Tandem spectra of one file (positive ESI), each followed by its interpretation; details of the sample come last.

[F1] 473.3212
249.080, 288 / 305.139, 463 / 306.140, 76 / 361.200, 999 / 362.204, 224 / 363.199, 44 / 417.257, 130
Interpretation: Ion formula probably C29H46O3P+. This scan alone may not settle the call. Much of the strong signal is not assigned to this ion. Eluted at 629 s.

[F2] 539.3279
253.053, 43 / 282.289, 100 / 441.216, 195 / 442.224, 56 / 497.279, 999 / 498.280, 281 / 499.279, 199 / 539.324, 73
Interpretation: Likely formula C31H49O4P ([M+Na]+, ion C31H49NaO4P+). Class: Organic phosphoric acids and derivatives. Another ion of the same compound would help confirm this. Confidence 0.86. Eluted at 661 s.
Fragment ions: 539.324 = C31H49NaO4P+ precursor; 497.279 = C28H43NaO4P+ (loss of C3H6); 441.216 = C24H35NaO4P+ (loss of C7H14)

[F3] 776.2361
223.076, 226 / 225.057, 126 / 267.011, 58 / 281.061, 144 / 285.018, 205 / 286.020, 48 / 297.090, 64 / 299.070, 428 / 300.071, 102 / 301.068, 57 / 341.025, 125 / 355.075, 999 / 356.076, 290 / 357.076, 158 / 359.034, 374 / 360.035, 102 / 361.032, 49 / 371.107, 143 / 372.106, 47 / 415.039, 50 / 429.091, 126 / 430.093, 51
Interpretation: Reads as siloxane background ion. This scan alone may not settle the call. Confidence 0.93. Eluted at 673 s.

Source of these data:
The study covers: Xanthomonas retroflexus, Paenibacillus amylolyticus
Instrument: microTOF LC
Preparation in this study: Agar plugs extracted with methanol, butanol and ethyl acetate, pooled, dried and redissolved in 20% methanol. Kinetex C18 column, water/acetonitrile with formic acid gradient, micrOTOF-Q II, positive ESI, data-dependent MS/MS.
Sample metadata: medium: 50% tryptic soy agar; extract: pooled methanol, butanol and ethyl acetate; time: 24 h
Dataset: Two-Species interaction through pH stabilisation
